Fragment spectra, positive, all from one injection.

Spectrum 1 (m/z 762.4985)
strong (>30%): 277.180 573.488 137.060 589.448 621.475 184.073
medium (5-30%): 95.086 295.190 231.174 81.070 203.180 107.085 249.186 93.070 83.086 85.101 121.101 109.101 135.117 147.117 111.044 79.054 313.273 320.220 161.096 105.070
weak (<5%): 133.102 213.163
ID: Small ions: 137.060 C8H9O2+, 121.101 C9H13+, 107.085 C8H11+, 95.086 C7H11+, 93.070 C7H9+, 85.101 C6H13+, 83.086 C6H11+, 81.070 C6H9+. tR 307 s.

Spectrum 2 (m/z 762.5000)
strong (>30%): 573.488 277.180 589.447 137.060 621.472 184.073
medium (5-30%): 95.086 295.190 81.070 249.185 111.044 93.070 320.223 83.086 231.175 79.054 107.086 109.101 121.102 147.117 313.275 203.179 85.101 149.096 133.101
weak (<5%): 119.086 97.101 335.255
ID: Small ions: 137.060 C8H9O2+, 111.044 C6H7O2+, 107.086 C8H11+, 95.086 C7H11+, 93.070 C7H9+, 83.086 C6H11+, 81.070 C6H9+, 79.054 C6H7+. tR 308 s.

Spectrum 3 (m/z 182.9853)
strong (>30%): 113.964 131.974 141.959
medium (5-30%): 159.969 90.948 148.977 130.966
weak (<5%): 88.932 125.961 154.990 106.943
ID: Reads as inorganic or metal-containing ion. Estimated probability 0.80. tR 308 s.

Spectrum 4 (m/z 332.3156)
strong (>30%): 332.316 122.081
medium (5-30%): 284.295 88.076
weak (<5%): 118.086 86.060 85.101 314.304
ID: Likely formula C19H41NO3 ([M+H]+, ion C19H42NO3+). Estimated probability 0.79. tR 308 s.
Chance of each structure for C19H41NO3 [M+H]+: CCCCCCCCCCCCCCC[N+]([O-])(CCO)CCO (in silico), p=19%; other, p=81%

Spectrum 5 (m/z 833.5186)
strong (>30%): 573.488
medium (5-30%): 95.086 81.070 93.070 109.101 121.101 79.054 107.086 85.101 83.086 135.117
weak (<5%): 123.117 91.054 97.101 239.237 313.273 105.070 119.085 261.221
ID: A weak lead: PI 34:3, C43H77O13P, [M+H]+. Estimated probability 0.53. tR 309 s.

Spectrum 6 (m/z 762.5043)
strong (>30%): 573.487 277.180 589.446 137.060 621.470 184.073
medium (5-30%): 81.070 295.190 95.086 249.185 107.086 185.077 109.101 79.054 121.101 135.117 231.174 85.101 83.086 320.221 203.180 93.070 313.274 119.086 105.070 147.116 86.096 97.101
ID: Small ions: 135.117 C10H15+, 121.101 C9H13+, 109.101 C8H13+, 107.086 C8H11+, 95.086 C7H11+, 85.101 C6H13+, 81.070 C6H9+, 79.054 C6H7+. tR 310 s.

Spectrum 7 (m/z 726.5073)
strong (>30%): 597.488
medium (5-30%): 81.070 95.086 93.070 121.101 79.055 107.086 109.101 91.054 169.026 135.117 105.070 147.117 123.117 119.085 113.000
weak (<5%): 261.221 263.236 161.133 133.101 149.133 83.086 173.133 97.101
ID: [M+NH4]+ of C40H69O8P; a weak lead is CCC=CCC=CCC=CCCCCCCCC(=O)OC(COC(=O)CCCCCCCC=CCC=CCCCCC)COP(=O)(O)OC or something close to it. Class: Glycerophospholipids. Estimated probability 0.66. tR 310 s.
Chance of each structure for C40H69O8P [M+NH4]+: CCC=CCC=CCC=CCCCCCCCC(=O)OC(COC(=O)CCCCCCCC=CCC=CCCCCC)COP(=O)(O)OC, p=66%; CCC=CCC=CCC=CCCCCCCCCCC(=O)OC(COC(=O)CCCCCCCC=CCC=CCCC)COP(=O)(O)OC, p=4%; other, p=30%

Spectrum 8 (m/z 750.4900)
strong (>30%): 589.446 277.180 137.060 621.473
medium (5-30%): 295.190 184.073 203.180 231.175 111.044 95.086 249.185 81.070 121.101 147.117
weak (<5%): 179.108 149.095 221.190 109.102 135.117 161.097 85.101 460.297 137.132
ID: Small ions: 147.117 C11H15+, 121.101 C9H13+, 111.044 C6H7O2+, 95.086 C7H11+, 81.070 C6H9+. tR 310 s.

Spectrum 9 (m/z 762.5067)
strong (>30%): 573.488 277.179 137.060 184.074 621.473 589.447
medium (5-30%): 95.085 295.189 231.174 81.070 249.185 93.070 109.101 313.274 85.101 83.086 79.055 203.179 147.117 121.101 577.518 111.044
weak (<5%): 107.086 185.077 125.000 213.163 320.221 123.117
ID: A weak lead: PE 36:4, C41H74NO8P, [M+Na]+. Another ion of the same compound would help confirm this. Estimated probability 0.61. tR 311 s.

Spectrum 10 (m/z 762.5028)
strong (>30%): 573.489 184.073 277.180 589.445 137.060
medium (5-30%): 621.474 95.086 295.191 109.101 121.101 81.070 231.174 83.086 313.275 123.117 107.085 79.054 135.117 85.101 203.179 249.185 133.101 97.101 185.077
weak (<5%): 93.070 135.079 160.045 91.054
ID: A weak lead: PE 36:4, C41H74NO8P, [M+Na]+. Another ion of the same compound would help confirm this. Estimated probability 0.53. tR 312 s.

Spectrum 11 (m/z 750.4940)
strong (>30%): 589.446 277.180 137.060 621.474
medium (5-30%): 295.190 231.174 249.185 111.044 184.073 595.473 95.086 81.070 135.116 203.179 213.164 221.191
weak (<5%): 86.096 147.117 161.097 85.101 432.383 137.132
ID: Small ions: 135.116 C10H15+, 111.044 C6H7O2+, 95.086 C7H11+, 81.070 C6H9+. Tentative formulas, best first: C45H68NO8+ (100% of fragment height). tR 313 s.

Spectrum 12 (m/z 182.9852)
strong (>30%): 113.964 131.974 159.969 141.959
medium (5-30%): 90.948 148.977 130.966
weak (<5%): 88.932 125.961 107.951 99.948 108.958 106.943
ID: Reads as inorganic or metal-containing ion. Estimated probability 0.80. tR 314 s.

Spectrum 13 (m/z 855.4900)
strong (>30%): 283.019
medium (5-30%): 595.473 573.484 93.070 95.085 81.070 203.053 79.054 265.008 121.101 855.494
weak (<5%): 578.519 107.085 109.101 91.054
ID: Small ions: 121.101 C9H13+, 95.085 C7H11+, 93.070 C7H9+, 81.070 C6H9+, 79.054 C6H7+. tR 314 s.

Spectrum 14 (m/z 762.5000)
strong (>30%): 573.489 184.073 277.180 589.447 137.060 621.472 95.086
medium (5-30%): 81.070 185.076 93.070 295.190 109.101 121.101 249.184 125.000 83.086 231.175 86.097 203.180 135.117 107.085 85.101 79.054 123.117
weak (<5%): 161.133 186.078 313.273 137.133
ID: Small ions: 135.117 C10H15+, 121.101 C9H13+, 109.101 C8H13+, 95.086 C7H11+, 93.070 C7H9+, 86.097 C5H12N+, 83.086 C6H11+, 81.070 C6H9+. tR 314 s.

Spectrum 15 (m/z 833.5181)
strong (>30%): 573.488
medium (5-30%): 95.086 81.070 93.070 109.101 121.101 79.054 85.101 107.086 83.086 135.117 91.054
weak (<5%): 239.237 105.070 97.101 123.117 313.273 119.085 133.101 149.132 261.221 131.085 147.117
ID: A weak lead: PI 34:3, C43H77O13P, [M+H]+. Estimated probability 0.53. tR 315 s.

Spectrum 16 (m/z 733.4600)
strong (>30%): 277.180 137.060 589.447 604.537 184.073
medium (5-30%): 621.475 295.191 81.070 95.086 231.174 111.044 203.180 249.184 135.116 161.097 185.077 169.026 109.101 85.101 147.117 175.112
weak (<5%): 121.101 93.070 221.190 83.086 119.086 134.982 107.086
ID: Small ions: 147.117 C11H15+, 135.116 C10H15+, 111.044 C6H7O2+, 109.101 C8H13+, 95.086 C7H11+, 85.101 C6H13+, 81.070 C6H9+. tR 315 s.

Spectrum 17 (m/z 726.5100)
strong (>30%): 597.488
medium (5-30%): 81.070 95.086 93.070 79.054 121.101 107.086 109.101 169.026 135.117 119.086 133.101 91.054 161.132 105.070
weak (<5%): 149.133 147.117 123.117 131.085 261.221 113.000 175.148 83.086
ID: [M+NH4]+ of C40H69O8P; a weak lead is CCC=CCC=CCC=CCCCCCCCC(=O)OC(COC(=O)CCCCCCCC=CCC=CCCCCC)COP(=O)(O)OC or something close to it. Class: Glycerophospholipids. Estimated probability 0.66. tR 317 s.
Chance of each structure for C40H69O8P [M+NH4]+: CCC=CCC=CCC=CCCCCCCCC(=O)OC(COC(=O)CCCCCCCC=CCC=CCCCCC)COP(=O)(O)OC, p=66%; CCC=CCC=CCC=CCCCCCCCCCC(=O)OC(COC(=O)CCCCCCCC=CCC=CCCC)COP(=O)(O)OC, p=4%; other, p=30%

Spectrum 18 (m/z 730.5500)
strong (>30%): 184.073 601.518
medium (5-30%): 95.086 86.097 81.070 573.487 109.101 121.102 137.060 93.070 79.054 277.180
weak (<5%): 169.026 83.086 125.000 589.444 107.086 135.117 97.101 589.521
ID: Small ions: 121.102 C9H13+, 109.101 C8H13+, 95.086 C7H11+, 93.070 C7H9+, 86.097 C5H12N+, 81.070 C6H9+, 79.054 C6H7+. tR 318 s.

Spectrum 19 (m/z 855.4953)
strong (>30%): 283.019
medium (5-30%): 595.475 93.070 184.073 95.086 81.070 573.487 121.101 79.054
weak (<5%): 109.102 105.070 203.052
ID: Small ions: 121.101 C9H13+, 95.086 C7H11+, 93.070 C7H9+, 81.070 C6H9+, 79.054 C6H7+. tR 323 s.

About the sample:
Organism or sample type: Cucumis melo
Mass spectrometer: Q Exactive
Sample: material: root, end section; time: 5 days
Project: bacterized roots
